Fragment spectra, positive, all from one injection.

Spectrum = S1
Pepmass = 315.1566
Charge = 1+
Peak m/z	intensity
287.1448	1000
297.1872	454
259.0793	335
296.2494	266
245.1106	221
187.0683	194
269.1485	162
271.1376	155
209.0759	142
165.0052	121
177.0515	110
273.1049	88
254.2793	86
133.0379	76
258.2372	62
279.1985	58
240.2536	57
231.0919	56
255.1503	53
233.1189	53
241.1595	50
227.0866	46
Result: Ion formula probably C19H23O4+. A better scan would help confirm this. It comes off at 17.6 min.

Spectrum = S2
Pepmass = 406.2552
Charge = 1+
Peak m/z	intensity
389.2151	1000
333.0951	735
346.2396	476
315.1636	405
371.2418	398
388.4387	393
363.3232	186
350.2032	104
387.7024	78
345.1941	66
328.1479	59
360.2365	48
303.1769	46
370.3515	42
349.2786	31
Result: Ion formula probably C23H36NO5+. Much of the strong signal is not assigned to this ion. It comes off at 17.6 min.

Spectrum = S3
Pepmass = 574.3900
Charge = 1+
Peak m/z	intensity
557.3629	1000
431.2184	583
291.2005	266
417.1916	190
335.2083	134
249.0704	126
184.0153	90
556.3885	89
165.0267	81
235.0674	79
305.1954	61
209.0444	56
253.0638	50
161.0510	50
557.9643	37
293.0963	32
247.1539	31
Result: The ion is C30H56NO9+. A better scan would help confirm this. It comes off at 17.7 min.

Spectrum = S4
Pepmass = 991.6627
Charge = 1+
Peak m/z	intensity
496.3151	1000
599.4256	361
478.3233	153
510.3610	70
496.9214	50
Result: The ion is C48H101N2O14P2+. A better scan would help confirm this. It comes off at 17.7 min.
Peak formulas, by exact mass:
  496.3151: C27H47NO5P+
  510.3610: C25H52NO9+

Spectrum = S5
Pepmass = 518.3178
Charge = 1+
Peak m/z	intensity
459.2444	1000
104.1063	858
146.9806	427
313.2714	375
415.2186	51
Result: Likely the lipid LPC 16:0 (C24H50NO7P, [M+Na]+). It comes off at 17.7 min.
Peak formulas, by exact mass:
  104.1063: C5H14NO+
  146.9806: C2H5NaO4P+
  313.2714: C19H37O3+
  415.2186: C19H37NaO6P+ (loss of C5H13NO)
  459.2444: C21H41NaO7P+ (loss of C3H9N)

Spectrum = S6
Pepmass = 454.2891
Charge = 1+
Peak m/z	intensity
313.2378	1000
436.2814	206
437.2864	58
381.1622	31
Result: The ion is C21H45NO7P+. A better scan would help confirm this. It comes off at 17.8 min.

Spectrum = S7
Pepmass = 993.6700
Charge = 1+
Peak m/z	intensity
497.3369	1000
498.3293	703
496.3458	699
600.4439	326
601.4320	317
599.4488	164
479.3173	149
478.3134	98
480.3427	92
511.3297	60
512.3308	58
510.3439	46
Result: Ion formula probably C48H101N2O14P2+. The selected precursor is its M+2 isotope peak. It comes off at 17.8 min.

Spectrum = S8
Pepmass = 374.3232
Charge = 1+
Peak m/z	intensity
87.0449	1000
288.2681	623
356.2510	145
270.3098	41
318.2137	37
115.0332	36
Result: Ion formula probably C21H44NO4+. A better scan would help confirm this. It comes off at 17.9 min.

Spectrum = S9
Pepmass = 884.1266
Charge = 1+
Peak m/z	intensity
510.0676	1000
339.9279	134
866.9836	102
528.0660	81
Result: Ion formula probably C25H41N7O20P3S+. It comes off at 18.1 min.
Chance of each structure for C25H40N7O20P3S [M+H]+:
  malyl-CoA, CC(C)(COP(=O)(O)OP(=O)(O)OCC1OC(n2cnc3c(N)ncnc32)C(O)C1OP(=O)(O)O)C(O)C(=O)NCCC(=O)NCCSC(=O)CC(O)C(=O)O 26%
  none of these 74%

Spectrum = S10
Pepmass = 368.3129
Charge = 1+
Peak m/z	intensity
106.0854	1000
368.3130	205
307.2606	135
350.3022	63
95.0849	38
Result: A weak lead: FA 18:2 amide of diethanolamine, C22H41NO3, [M+H]+. It comes off at 18.2 min.
Peak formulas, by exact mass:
  106.0854: C4H12NO2+
  307.2606: C20H35O2+ (loss of C2H7NO)
  350.3022: C22H40NO2+ (loss of H2O)
  368.3130: C22H42NO3+ precursor

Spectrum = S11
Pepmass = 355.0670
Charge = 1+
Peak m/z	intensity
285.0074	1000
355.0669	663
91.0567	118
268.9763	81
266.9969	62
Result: Likely siloxane background ion. It comes off at 18.2 min.

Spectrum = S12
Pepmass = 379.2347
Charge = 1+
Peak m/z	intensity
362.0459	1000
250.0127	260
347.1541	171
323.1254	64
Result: Ion formula probably C24H31N2O2+. A better scan would help confirm this. Much of the strong signal is not assigned to this ion. It comes off at 18.4 min.

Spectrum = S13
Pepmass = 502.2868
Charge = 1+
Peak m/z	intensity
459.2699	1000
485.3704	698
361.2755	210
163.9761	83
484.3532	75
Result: The ion is C23H46NNaO7P+. A better scan would help confirm this. It comes off at 18.4 min.

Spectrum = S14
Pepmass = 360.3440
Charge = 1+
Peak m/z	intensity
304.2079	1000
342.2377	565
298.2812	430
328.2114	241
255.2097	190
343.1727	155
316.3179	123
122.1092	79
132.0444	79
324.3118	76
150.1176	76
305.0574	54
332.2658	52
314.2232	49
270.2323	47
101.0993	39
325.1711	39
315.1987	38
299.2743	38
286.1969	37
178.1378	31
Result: Ion formula probably C21H46NO3+. It comes off at 18.6 min.

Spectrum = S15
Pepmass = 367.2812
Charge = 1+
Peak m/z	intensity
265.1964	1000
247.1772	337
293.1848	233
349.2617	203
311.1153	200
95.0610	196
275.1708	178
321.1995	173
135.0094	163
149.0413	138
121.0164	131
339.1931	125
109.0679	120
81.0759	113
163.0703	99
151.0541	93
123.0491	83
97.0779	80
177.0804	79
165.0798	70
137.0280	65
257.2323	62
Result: Ion formula probably C22H39O4+. A better scan would help confirm this. It comes off at 18.7 min.

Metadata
Species: Homo sapiens
Instrument: LTQ Orbitrap Velos
Preparation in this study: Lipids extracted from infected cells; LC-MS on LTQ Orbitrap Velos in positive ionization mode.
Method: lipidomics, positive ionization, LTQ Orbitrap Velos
Time: 72 h post-infection
Strain: 2B4
Material: cells
Treatment: mock infection
Dose: MOI 5
Data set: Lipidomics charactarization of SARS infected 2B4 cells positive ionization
